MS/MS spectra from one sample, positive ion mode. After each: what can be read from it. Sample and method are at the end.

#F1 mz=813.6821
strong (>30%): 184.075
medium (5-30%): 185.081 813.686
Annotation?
Likely the lipid SM 42:2;O2 (C47H93N2O6P, [M+H]+). This scan alone may not settle the call. Retention 11.6 min.

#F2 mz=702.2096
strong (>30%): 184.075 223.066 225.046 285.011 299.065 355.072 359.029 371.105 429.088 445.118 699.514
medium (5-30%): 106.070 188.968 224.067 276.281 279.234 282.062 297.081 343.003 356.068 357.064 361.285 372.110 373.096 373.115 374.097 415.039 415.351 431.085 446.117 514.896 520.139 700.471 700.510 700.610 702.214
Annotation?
Reads as siloxane background ion. This scan alone may not settle the call. Retention 12.2 min.

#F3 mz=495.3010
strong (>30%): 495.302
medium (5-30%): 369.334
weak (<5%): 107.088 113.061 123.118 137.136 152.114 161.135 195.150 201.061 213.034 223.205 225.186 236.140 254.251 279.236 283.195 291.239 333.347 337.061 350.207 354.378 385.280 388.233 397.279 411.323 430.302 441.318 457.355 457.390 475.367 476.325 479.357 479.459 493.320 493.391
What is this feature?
The ion is C29H45NaO3P+. Another ion of the same compound would help confirm this. Retention 11.8 min.

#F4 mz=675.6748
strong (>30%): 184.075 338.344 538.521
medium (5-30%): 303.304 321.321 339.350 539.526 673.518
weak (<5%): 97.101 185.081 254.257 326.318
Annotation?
The ion at 338.344 would be the monomer if this is a proton-bound dimer. Formula candidates: C44H87N2O2+ (55% of fragment height). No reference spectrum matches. Retention 11.6 min.

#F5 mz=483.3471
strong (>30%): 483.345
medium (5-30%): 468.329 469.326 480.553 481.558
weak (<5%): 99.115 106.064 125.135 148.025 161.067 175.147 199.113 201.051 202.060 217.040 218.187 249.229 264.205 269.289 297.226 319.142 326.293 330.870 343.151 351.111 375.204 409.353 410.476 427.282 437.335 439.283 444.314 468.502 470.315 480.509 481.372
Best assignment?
Best ion formula, uncertain: C31H47O4+. This scan alone may not settle the call. Retention 12.1 min.

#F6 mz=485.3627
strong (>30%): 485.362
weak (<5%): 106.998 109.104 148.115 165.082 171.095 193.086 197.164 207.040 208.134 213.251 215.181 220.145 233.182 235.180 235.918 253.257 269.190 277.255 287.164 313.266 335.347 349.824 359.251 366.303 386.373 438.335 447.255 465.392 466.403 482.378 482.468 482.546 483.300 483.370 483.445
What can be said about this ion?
Best ion formula, uncertain: C29H50NaO4+. Another ion of the same compound would help confirm this. Retention 11.8 min.

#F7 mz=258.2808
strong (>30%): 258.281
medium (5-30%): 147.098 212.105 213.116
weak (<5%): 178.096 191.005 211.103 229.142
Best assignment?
Best ion formula, uncertain: C16H36NO+. This scan alone may not settle the call. Retention 11.8 min.

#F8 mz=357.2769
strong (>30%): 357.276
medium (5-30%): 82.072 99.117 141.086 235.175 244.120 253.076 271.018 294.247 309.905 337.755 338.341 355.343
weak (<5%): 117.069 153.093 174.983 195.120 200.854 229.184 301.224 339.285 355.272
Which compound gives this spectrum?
Best ion formula, uncertain: C22H38NaO2+. Another ion of the same compound would help confirm this. Retention 11.9 min.

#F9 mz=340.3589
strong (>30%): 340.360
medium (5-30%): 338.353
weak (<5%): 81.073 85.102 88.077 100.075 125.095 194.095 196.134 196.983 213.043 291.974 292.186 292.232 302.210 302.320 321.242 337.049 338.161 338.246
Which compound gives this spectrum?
The ion is C22H46NO+. This scan alone may not settle the call. Retention 12.1 min.

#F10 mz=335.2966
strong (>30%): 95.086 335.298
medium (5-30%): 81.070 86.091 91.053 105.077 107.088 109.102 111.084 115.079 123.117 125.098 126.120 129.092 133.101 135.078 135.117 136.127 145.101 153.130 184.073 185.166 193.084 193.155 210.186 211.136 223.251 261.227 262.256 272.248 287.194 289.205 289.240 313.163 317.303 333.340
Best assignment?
Tentatively the lipid FA 22:3 (C22H38O2, [M+H]+). Retention 11.9 min.
Peaks:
335.298: C22H39O2+ (precursor)
145.101: C11H13+ loss of C11H26O2
135.117: C10H15+
133.101: C10H13+
129.092: C7H13O2+
125.098: C8H13O+
123.117: C9H15+
109.102: C8H13+
107.088: C8H11+
95.086: C7H11+
91.053: C7H7+
81.070: C6H9+

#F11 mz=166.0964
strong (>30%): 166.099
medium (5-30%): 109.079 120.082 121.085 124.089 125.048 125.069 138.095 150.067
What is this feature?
Best ion formula, uncertain: C8H12N3O+. This scan alone may not settle the call. Retention 11.9 min.

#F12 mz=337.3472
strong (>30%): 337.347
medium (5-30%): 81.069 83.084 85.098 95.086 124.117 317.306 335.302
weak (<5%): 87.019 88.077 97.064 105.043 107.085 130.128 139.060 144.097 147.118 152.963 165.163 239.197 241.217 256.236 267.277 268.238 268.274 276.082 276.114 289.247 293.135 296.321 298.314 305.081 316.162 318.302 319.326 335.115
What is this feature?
Best ion formula, uncertain: C23H45O+. Another ion of the same compound would help confirm this. Retention 12.1 min.

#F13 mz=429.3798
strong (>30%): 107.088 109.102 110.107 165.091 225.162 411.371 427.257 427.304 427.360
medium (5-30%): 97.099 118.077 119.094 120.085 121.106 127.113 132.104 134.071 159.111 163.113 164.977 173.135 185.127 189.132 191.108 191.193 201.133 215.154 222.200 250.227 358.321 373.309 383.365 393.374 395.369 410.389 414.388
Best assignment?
The ion is C29H49O2+. This scan alone may not settle the call. Retention 11.7 min.

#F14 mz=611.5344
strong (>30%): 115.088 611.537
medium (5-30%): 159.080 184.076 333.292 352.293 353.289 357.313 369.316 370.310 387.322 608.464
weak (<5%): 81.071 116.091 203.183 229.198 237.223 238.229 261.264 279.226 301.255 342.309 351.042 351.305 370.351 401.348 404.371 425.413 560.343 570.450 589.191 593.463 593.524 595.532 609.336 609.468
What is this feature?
Tentatively NAOrn 15:0/16:0, CCCCCCCCCCCCCCC(=O)OC(CCCCCCCC)CCCCCCC(=O)NC(CCCN)C(=O)O or a related isomer (C36H70N2O5, [M+H]+). Retention 12.0 min.
Peaks:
611.537: C36H71N2O5+ (precursor)
593.524: C36H69N2O4+ loss of H2O
425.413: C26H53N2O2+ loss of C10H18O3
387.322: C21H43N2O4+
369.316: C21H41N2O3+
357.313: C20H41N2O3+
351.305: C21H39N2O2+
333.292: C21H37N2O+
301.255: C21H33O+
237.223: C16H29O+
229.198: C17H25+
203.183: C15H23+
184.076: C12H10NO+
159.080: C11H11O+
115.088: C5H11N2O+
81.071: C6H9+

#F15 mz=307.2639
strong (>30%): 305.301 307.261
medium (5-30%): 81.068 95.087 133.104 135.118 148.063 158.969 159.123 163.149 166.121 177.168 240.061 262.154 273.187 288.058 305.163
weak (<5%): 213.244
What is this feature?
Best ion formula, uncertain: C18H36NaO2+. Another ion of the same compound would help confirm this. Much of the strong signal is not assigned to this ion. Retention 12.2 min.

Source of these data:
Sample origin: Mus musculus
MS platform: maXis
Preparation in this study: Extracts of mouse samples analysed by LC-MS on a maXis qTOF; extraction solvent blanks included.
This injection: genotype: Cd8a knockout; model: MUP-uPA
Study: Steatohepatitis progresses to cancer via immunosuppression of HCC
